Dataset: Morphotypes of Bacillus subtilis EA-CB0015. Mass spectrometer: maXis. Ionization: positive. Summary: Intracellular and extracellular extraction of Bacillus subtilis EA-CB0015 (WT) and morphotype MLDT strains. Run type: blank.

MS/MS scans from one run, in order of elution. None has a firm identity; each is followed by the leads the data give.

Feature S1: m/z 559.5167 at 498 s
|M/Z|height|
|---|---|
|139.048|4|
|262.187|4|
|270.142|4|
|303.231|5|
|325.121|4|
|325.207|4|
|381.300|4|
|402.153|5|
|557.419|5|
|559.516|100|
Composition C34H68N2NaO2+; not identified further. Another ion of the same compound would help confirm this.

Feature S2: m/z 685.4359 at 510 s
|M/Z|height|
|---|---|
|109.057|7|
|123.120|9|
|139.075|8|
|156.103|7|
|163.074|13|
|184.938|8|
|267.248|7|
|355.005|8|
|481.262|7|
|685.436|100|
Composition C42H63NaO4P+; not identified further. Another ion of the same compound would help confirm this.

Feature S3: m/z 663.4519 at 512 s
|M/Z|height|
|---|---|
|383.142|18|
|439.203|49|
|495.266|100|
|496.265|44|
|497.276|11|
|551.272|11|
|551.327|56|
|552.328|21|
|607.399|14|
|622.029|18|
[M+H]+ of C42H63O4P, probably Tris(2,4-di-tert-butylphenyl)phosphate, CC(C)(C)c1ccc(OP(=O)(Oc2ccc(C(C)(C)C)cc2C(C)(C)C)Oc2ccc(C(C)(C)C)cc2C(C)(C)C)c(C(C)(C)C)c1. Confidence 0.80.
Structure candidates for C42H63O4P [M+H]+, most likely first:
- Tris(2,4-di-tert-butylphenyl)phosphate, CC(C)(C)c1ccc(OP(=O)(Oc2ccc(C(C)(C)C)cc2C(C)(C)C)Oc2ccc(C(C)(C)C)cc2C(C)(C)C)c(C(C)(C)C)c1, p=80%
- something else, p=20%
Peak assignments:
- 383.142: C22H24O4P+
- 439.203: C26H32O4P+
- 495.266: C30H40O4P+ loss of C12H24
- 551.327: C34H48O4P+ loss of C8H16

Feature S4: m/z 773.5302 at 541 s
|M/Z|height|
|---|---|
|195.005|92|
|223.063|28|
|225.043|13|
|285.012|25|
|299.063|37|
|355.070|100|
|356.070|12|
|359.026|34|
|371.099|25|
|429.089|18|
Ion formula probably C40H79NaO10P+. A better scan would help confirm this.

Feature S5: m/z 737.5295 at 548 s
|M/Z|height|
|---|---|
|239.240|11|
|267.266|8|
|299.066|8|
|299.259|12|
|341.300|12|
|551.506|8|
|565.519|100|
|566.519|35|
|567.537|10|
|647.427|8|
C39H78O10P+; most likely C39H77O10P as [M+H]+. No structure assigned. Confidence 0.75.
Peak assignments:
- 239.240: C16H31O+
- 299.259: C18H35O3+
- 551.506: C35H67O4+ loss of C4H11O6P
- 565.519: C36H69O4+ loss of C3H9O6P
- 567.537: C36H71O4+ loss of C3H7O6P

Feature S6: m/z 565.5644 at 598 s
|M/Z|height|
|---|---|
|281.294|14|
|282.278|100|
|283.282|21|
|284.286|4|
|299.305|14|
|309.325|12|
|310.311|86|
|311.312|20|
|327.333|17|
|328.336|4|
[M+H]+ of C36H72N2O2; probably N-[2-(hexadecanoylamino)ethyl]octadecanamide, CCCCCCCCCCCCCCCCCC(=O)NCCNC(=O)CCCCCCCCCCCCCCC or a near isomer. Confidence 0.73.
Structure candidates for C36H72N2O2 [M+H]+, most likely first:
- N-[2-(hexadecanoylamino)ethyl]octadecanamide, CCCCCCCCCCCCCCCCCC(=O)NCCNC(=O)CCCCCCCCCCCCCCC, p=73%
- something else, p=27%
Peak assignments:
- 281.294: C18H37N2+
- 282.278: C18H36NO+
- 299.305: C18H39N2O+
- 309.325: C20H41N2+
- 310.311: C20H40NO+

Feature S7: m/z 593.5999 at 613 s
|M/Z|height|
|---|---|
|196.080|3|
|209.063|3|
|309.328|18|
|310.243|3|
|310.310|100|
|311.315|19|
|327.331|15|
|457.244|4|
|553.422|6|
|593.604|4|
Ion formula probably C38H77N2O2+. The call may need more than this one scan. Confidence 0.62.
Structure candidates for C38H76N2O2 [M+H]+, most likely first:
- CCCCCCCCCCCCCCCCCC(=O)NCCNC(=O)CCCCCCCCCCCCCCCCC, p=39%
- something else, p=61%
Peak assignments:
- 309.328: C20H41N2+
- 310.310: C20H40NO+
- 593.604: C38H77N2O2+ (precursor)

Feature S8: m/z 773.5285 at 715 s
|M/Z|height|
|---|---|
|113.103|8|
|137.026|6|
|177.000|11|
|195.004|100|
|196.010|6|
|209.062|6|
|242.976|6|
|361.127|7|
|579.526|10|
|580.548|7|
C40H79NaO10P+; most likely C40H79O10P as [M+Na]+. No structure assigned. Confidence 0.75.
Peak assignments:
- 177.000: C3H6NaO7+
- 195.004: C3H9NaO6P+
- 209.062: C14H9O2+
